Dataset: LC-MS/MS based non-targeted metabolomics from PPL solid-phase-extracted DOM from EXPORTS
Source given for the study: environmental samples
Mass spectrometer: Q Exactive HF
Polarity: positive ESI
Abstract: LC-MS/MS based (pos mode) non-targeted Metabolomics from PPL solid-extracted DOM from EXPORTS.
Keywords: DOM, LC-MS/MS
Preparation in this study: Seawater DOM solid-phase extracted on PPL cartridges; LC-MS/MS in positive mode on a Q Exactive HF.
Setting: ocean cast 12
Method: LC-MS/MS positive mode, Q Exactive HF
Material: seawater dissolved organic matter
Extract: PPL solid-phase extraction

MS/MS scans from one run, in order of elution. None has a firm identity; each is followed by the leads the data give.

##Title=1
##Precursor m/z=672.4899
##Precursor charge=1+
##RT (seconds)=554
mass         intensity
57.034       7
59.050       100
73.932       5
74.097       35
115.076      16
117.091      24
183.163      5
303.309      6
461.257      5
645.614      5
Best ion formula, uncertain: C33H70NO12+. Class: Organooxygen compounds. Estimated probability 0.81.
Peaks:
- 117.091 = C6H13O2+
- 115.076 = C6H11O2+
- 59.050 = C3H7O+
- 57.034 = C3H5O+

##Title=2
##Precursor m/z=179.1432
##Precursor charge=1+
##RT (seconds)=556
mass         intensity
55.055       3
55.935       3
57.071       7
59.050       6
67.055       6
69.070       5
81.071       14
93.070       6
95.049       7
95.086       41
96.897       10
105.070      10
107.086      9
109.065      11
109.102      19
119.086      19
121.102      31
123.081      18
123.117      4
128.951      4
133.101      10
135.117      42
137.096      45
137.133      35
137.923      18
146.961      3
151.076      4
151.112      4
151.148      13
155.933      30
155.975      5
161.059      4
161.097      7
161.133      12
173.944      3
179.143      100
C12H19O+; most likely C12H18O as [M+H]+. No structure assigned. Estimated probability 0.74.
Peaks:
- 179.143 = C12H19O+ precursor
- 161.133 = C12H17+ (H2O lost)
- 151.148 = C11H19+ (CO lost)
- 151.112 = C10H15O+ (C2H4 lost)
- 137.133 = C10H17+ (C2H2O lost)
- 137.096 = C9H13O+ (C3H6 lost)
- 135.117 = C10H15+ (C2H4O lost)
- 133.101 = C10H13+ (C2H6O lost)
- 123.117 = C9H15+ (C3H4O lost)
- 123.081 = C8H11O+ (C4H8 lost)
- 121.102 = C9H13+ (C3H6O lost)
- 119.086 = C9H11+ (C3H8O lost)
- 109.102 = C8H13+ (C4H6O lost)
- 109.065 = C7H9O+ (C5H10 lost)
- 107.086 = C8H11+ (C4H8O lost)
- 105.070 = C8H9+ (C4H10O lost)
- 95.086 = C7H11+ (C5H8O lost)
- 95.049 = C6H7O+ (C6H12 lost)
- 93.070 = C7H9+ (C5H10O lost)
- 81.071 = C6H9+ (C6H10O lost)
- 69.070 = C5H9+
- 67.055 = C5H7+
- 59.050 = C3H7O+
- 57.071 = C4H9+
- 55.055 = C4H7+

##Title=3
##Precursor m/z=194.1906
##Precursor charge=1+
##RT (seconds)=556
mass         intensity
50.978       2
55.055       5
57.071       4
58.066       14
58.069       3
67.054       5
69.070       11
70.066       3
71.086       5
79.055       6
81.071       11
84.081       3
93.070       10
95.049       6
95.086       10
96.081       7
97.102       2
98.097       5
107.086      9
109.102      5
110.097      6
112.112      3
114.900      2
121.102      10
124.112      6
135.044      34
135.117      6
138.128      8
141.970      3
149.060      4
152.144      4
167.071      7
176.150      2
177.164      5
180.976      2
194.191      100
Best ion formula, uncertain: C13H24N+. Estimated probability 0.81.
Peaks:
- 194.191 = C13H24N+ precursor
- 177.164 = C13H21+ (NH3 lost)
- 152.144 = C10H18N+ (C3H6 lost)
- 138.128 = C9H16N+ (C4H8 lost)
- 135.117 = C10H15+ (C3H9N lost)
- 124.112 = C8H14N+ (C5H10 lost)
- 121.102 = C9H13+ (C4H11N lost)
- 112.112 = C7H14N+ (C6H10 lost)
- 110.097 = C7H12N+ (C6H12 lost)
- 109.102 = C8H13+ (C5H11N lost)
- 107.086 = C8H11+ (C5H13N lost)
- 98.097 = C6H12N+ (C7H12 lost)
- 97.102 = C7H13+ (C6H11N lost)
- 96.081 = C6H10N+ (C7H14 lost)
- 95.086 = C7H11+ (C6H13N lost)
- 93.070 = C7H9+
- 84.081 = C5H10N+
- 81.071 = C6H9+
- 79.055 = C6H7+
- 71.086 = C5H11+
- 70.066 = C4H8N+
- 69.070 = C5H9+
- 67.054 = C5H7+
- 58.066 = C3H8N+
- 57.071 = C4H9+
- 55.055 = C4H7+
Ranked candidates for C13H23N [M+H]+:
- 0.10 6,10-dimethylundeca-1,5,9-trien-2-amine, C=C(N)CCC=C(C)CCC=C(C)C
- 0.06 3,5,7-trimethyladamantan-1-amine, CC12CC3(C)CC(C)(C1)CC(N)(C2)C3
- 0.06 8-ethyl-5-prop-2-enyl-1,2,3,5,6,7,8,8a-octahydroindolizine, C=CCC1CCC(CC)C2CCCN12
- 0.78 other

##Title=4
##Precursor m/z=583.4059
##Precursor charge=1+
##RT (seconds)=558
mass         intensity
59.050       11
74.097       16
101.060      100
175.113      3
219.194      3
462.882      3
By mass alone: 101.060 C5H9O2+, 74.097 C4H12N+. No formula scored well. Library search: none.

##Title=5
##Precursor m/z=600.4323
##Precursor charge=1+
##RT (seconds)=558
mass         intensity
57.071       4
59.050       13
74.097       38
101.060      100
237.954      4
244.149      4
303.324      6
By mass alone: 101.060 C5H9O2+, 74.097 C4H12N+. Formula candidates: C29H62NO11+ (score 0.47, explains 57%). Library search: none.

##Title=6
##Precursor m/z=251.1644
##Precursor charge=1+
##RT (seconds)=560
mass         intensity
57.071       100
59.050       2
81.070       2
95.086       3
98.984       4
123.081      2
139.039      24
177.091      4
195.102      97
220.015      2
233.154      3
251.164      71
[M+H]+ of C15H22O3; best candidate, uncertain: 3,5-Di-Tert-Butyl-4-Hydroxybenzoic Acid, CC(C)(C)c1cc(C(=O)O)cc(C(C)(C)C)c1O. Class: Benzene and substituted derivatives. Estimated probability 0.70.
Peaks:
- 251.164 = C15H23O3+ precursor
- 195.102 = C11H15O3+ (C4H8 lost)
- 139.039 = C7H7O3+
- 57.071 = C4H9+
Ranked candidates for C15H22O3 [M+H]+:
- 0.70 3,5-Di-Tert-Butyl-4-Hydroxybenzoic Acid, CC(C)(C)c1cc(C(=O)O)cc(C(C)(C)C)c1O
- 0.30 other

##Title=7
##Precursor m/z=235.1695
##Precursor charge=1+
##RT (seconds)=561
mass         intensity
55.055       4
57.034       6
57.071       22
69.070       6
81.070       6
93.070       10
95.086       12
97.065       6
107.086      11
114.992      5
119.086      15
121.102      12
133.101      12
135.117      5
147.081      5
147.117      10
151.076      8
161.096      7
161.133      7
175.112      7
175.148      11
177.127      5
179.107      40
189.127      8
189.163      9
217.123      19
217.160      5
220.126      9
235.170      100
C15H23O2+; most likely C15H22O2 as [M+H]+. No structure assigned. Estimated probability 0.84.
Peaks:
- 235.170 = C15H23O2+ precursor
- 217.160 = C15H21O+ (H2O lost)
- 179.107 = C11H15O2+ (C4H8 lost)
- 175.148 = C13H19+ (C2H4O2 lost)
- 175.112 = C12H15O+ (C3H8O lost)
- 161.133 = C12H17+ (C3H6O2 lost)
- 161.096 = C11H13O+ (C4H10O lost)
- 151.076 = C9H11O2+ (C6H12 lost)
- 147.117 = C11H15+ (C4H8O2 lost)
- 147.081 = C10H11O+ (C5H12O lost)
- 135.117 = C10H15+
- 133.101 = C10H13+
- 121.102 = C9H13+
- 119.086 = C9H11+
- 107.086 = C8H11+
- 97.065 = C6H9O+
- 95.086 = C7H11+
- 93.070 = C7H9+
- 81.070 = C6H9+
- 69.070 = C5H9+
- 57.071 = C4H9+
- 57.034 = C3H5O+
- 55.055 = C4H7+

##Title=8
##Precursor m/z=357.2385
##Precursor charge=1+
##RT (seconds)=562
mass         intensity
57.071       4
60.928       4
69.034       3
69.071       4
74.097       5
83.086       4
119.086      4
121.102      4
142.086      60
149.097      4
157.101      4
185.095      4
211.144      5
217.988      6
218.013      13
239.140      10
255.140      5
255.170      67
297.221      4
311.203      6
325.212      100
C18H33N2O5+; most likely C18H32N2O5 as [M+H]+. No structure assigned. Estimated probability 0.72.
Peaks:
- 255.170 = C13H23N2O3+
- 239.140 = C12H19N2O3+
- 211.144 = C11H19N2O2+
- 157.101 = C12H13+
- 142.086 = C7H12NO2+
- 119.086 = C9H11+
- 83.086 = C6H11+
- 74.097 = C4H12N+
- 69.071 = C5H9+
- 57.071 = C4H9+

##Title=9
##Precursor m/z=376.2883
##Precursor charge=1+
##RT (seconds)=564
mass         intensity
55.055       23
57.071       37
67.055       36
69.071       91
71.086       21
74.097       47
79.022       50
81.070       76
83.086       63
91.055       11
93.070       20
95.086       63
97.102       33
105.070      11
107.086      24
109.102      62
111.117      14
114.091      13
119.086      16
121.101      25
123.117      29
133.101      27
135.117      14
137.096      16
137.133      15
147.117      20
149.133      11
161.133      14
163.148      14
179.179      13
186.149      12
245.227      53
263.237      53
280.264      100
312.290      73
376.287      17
Formula candidates: C20H42NO3S+ (score 0.60, explains 77%). Top candidate: [M+H]+ of C20H41NO3S. Assuming C20H42NO3S+: fragment formulas: 312.290 C19H38NO2+, 280.264 C18H34NO+, 245.227 C18H29+, 186.149 C10H20NO2+, 179.179 C13H23+, 163.148 C12H19+, 161.133 C12H17+, 149.133 C11H17+, 147.117 C11H15+, 137.133 C10H17+, 137.096 C9H13O+, 135.117 C10H15+, 133.101 C10H13+, 123.117 C9H15+, 121.101 C9H13+, 119.086 C9H11+, 114.091 C6H12NO+, 111.117 C8H15+, 109.102 C8H13+, 107.086 C8H11+, 105.070 C8H9+, 97.102 C7H13+, 95.086 C7H11+, 93.070 C7H9+, 91.055 C7H7+, 83.086 C6H11+, 81.070 C6H9+, 79.022 C2H7OS+, 74.097 C4H12N+, 71.086 C5H11+, 69.071 C5H9+, 67.055 C5H7+, 57.071 C4H9+, 55.055 C4H7+. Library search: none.

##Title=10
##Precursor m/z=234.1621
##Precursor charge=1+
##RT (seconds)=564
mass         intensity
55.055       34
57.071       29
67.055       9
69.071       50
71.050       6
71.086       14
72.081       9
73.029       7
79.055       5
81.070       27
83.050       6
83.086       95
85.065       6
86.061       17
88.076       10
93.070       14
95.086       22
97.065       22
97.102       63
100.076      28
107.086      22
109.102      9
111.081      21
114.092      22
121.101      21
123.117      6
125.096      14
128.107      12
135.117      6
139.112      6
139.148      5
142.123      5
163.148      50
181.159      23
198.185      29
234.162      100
Best ion formula, uncertain: C12H25ClNO+. Estimated probability 0.54.
Peaks:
- 234.162 = C12H25ClNO+ precursor
- 198.185 = C12H24NO+ (HCl lost)
- 142.123 = C8H16NO+ (C4H9Cl lost)
- 139.148 = C10H19+ (C2H6ClNO lost)
- 128.107 = C7H14NO+
- 125.096 = C8H13O+
- 123.117 = C9H15+
- 121.101 = C9H13+
- 114.092 = C6H12NO+
- 111.081 = C7H11O+
- 109.102 = C8H13+
- 107.086 = C8H11+
- 100.076 = C5H10NO+
- 97.102 = C7H13+
- 97.065 = C6H9O+
- 95.086 = C7H11+
- 93.070 = C7H9+
- 88.076 = C4H10NO+
- 86.061 = C4H8NO+
- 85.065 = C5H9O+
- 83.086 = C6H11+
- 83.050 = C5H7O+
- 81.070 = C6H9+
- 79.055 = C6H7+
- 72.081 = C4H10N+
- 71.086 = C5H11+
- 71.050 = C4H7O+
- 69.071 = C5H9+
- 67.055 = C5H7+
- 57.071 = C4H9+
- 55.055 = C4H7+
Ranked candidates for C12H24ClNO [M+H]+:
- 0.37 12-chlorododecanamide, NC(=O)CCCCCCCCCCCCl
- 0.63 other

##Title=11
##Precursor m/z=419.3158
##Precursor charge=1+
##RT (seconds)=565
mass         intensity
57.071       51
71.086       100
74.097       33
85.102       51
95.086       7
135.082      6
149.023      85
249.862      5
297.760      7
C26H43O4+; most likely C26H42O4 as [M+H]+. No structure assigned. Class: Benzene and substituted derivatives. Estimated probability 0.96.
Peaks:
- 149.023 = C8H5O3+
- 95.086 = C7H11+
- 85.102 = C6H13+
- 71.086 = C5H11+
- 57.071 = C4H9+
Ranked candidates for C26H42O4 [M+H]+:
- 0.30 Diisononyl phthalate, CC(C)CCCCCCOC(=O)c1ccccc1C(=O)OCCCCCCC(C)C
- 0.05 Bis(3,5,5-trimethylhexyl) phthalate, CC(CCOC(=O)c1ccccc1C(=O)OCCC(C)CC(C)(C)C)CC(C)(C)C
- 0.03 bis(2,4-dimethylheptyl) benzene-1,2-dicarboxylate, CCCC(C)CC(C)COC(=O)c1ccccc1C(=O)OCC(C)CC(C)CCC
- 0.62 other

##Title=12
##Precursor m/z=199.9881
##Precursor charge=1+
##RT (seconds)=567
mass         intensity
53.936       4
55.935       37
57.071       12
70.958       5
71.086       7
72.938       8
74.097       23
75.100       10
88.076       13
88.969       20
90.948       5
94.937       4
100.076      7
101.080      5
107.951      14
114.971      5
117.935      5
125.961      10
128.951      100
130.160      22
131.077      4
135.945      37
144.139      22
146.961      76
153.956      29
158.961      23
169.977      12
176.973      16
Likely inorganic or metal-containing ion. Estimated probability 0.80.

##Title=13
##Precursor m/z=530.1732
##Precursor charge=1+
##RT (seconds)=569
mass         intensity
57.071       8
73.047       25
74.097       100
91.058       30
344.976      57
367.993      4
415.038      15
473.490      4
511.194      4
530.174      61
By mass alone: 74.097 C4H12N+, 57.071 C4H9+. No formula scored well. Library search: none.

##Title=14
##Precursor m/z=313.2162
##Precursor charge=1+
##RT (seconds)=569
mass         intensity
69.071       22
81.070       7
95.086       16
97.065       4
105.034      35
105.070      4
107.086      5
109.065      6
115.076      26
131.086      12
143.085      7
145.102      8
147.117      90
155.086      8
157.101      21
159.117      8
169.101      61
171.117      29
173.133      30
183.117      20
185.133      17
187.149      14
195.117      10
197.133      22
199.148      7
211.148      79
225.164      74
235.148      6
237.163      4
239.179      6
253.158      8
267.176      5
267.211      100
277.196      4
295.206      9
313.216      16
Ion formula C21H29O2+; adduct and structure open. Class: Prenol lipids. Estimated probability 1.00.
Peaks:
- 313.216 = C21H29O2+ precursor
- 267.176 = C19H23O+ (C2H6O lost)
- 225.164 = C17H21+ (C4H8O2 lost)
- 211.148 = C16H19+
- 199.148 = C15H19+
- 197.133 = C15H17+
- 195.117 = C15H15+
- 187.149 = C14H19+
- 185.133 = C14H17+
- 183.117 = C14H15+
- 173.133 = C13H17+
- 171.117 = C13H15+
- 169.101 = C13H13+
- 159.117 = C12H15+
- 157.101 = C12H13+
- 155.086 = C12H11+
- 147.117 = C11H15+
- 145.102 = C11H13+
- 143.085 = C11H11+
- 131.086 = C10H11+
- 115.076 = C6H11O2+
- 109.065 = C7H9O+
- 107.086 = C8H11+
- 105.070 = C8H9+
- 105.034 = C7H5O+
- 95.086 = C7H11+
- 81.070 = C6H9+
- 69.071 = C5H9+

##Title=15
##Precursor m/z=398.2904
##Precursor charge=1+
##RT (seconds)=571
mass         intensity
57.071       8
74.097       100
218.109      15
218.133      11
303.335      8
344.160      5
Best ion formula, uncertain: C22H40NO5+. Estimated probability 0.85.
Peaks:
- 74.097 = C4H12N+
- 57.071 = C4H9+

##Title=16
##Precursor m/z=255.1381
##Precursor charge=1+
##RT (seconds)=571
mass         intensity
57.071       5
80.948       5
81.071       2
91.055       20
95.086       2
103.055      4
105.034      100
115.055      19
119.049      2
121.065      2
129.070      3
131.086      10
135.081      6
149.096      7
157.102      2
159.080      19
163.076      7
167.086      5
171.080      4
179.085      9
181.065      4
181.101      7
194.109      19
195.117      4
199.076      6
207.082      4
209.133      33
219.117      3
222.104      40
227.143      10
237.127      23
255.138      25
C17H19O2+; most likely C17H18O2 as [M+H]+. No structure assigned. Estimated probability 0.87.
Peaks:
- 255.138 = C17H19O2+ precursor
- 237.127 = C17H17O+ (H2O lost)
- 227.143 = C16H19O+ (CO lost)
- 222.104 = C16H14O+•
- 209.133 = C16H17+ (CH2O2 lost)
- 207.082 = C15H11O+ (C2H8O lost)
- 199.076 = C13H11O2+ (C4H8 lost)
- 194.109 = C15H14+•
- 181.101 = C14H13+ (C3H6O2 lost)
- 181.065 = C13H9O+ (C4H10O lost)
- 179.085 = C14H11+ (C3H8O2 lost)
- 171.080 = C12H11O+ (C5H8O lost)
- 167.086 = C13H11+ (C4H8O2 lost)
- 163.076 = C10H11O2+ (C7H8 lost)
- 159.080 = C11H11O+ (C6H8O lost)
- 149.096 = C10H13O+
- 135.081 = C9H11O+
- 131.086 = C10H11+
- 115.055 = C9H7+
- 105.034 = C7H5O+
- 91.055 = C7H7+
- 57.071 = C4H9+
